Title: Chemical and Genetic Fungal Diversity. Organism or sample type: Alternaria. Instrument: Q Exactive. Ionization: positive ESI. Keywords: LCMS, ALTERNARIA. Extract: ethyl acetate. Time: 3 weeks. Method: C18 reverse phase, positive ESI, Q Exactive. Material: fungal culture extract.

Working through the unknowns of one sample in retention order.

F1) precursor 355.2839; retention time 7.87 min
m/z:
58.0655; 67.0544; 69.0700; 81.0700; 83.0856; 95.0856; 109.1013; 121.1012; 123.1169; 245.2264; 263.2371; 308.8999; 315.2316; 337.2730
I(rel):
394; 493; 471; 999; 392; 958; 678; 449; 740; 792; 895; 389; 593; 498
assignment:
-; C5H7+; C5H9+; C6H9+; C6H11+; C7H11+; C8H13+; C9H13+; C9H15+; C18H29+; C18H31O+ loss of C3H8O3; -; -; C21H37O3+ loss of H2O
-> Likely formula C21H38O4 ([M+H]+, ion C21H39O4+).

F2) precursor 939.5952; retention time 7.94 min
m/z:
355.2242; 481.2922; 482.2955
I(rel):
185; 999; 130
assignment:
C21H32NaO3+; C28H42NaO5+; -
-> Tentatively Chaxine B, CC(C)C(C)C=CC(C)C1CCC2C(=CC(=O)OC3(C)CCC(O)CC3=O)C(=O)CCC21C or a related isomer (C28H42O5, [2M+Na]+). Another ion of the same compound would help confirm this.

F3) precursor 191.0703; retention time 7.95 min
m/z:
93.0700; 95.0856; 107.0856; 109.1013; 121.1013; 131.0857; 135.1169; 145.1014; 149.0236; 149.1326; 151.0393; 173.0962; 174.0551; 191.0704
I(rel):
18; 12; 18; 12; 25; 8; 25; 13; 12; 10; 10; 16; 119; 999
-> Probably not a sample metabolite as such: calcium adduct ion, CaC5H15N2O3+.

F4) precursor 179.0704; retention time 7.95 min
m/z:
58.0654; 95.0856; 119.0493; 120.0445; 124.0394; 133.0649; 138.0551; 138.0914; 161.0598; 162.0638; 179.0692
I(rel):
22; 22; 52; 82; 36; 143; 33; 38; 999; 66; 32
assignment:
-; -; C8H7O+ loss of C2H4O2; -; -; C9H9O+ loss of CH2O2; -; -; C10H9O2+ loss of H2O; -; C10H11O3+ precursor
-> Tentatively 4-Methoxycinnamic acid, COc1ccc(C=CC(=O)O)cc1 (C10H10O3, [M+H]+). Class: Cinnamic acids and derivatives.
Possible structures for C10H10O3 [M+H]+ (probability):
0.66 4-Methoxycinnamic acid, COc1ccc(C=CC(=O)O)cc1
0.34 none of these

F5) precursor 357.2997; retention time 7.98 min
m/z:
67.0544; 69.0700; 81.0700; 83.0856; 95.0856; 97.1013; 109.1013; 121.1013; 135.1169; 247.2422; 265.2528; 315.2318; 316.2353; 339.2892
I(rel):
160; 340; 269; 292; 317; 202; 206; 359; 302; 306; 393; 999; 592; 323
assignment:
C5H7+; C5H9+; C6H9+; C6H11+; C7H11+; C7H13+; C8H13+; C9H13+; C10H15+; C18H31+; C18H33O+ loss of C3H8O3; -; -; C21H39O3+ loss of H2O
-> Composition C21H41O4+; not identified further. Class: Glycerolipids.

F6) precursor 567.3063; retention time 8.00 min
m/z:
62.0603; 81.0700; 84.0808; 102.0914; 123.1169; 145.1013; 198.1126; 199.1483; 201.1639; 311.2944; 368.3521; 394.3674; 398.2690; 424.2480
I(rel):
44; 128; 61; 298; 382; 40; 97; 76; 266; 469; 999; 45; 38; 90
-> Small ions: 123.1169 C9H15+, 102.0914 C5H12NO+, 84.0808 C5H10N+, 81.0700 C6H9+. No formula scored well. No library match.

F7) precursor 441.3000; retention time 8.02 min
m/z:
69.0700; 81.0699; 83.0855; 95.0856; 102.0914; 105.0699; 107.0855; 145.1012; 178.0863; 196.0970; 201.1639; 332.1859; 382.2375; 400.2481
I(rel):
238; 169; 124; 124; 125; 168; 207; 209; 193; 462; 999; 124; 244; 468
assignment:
C5H9+; C6H9+; C6H11+; C7H11+; -; C8H9+; C8H11+; C11H13+; -; -; C15H21+; -; -; -
-> Composition C28H41O4+; not identified further. A better scan would help confirm this.

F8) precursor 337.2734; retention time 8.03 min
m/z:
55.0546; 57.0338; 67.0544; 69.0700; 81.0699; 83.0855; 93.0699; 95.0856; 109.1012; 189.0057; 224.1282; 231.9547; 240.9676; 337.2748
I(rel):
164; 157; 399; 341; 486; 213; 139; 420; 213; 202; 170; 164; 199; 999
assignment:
C4H7+; C3H5O+; C5H7+; C5H9+; C6H9+; C6H11+; C7H9+; C7H11+; C8H13+; -; -; -; -; C21H37O3+ precursor
-> Likely the lipid MG 18:2 (C21H38O4, [M+H-H2O]+).
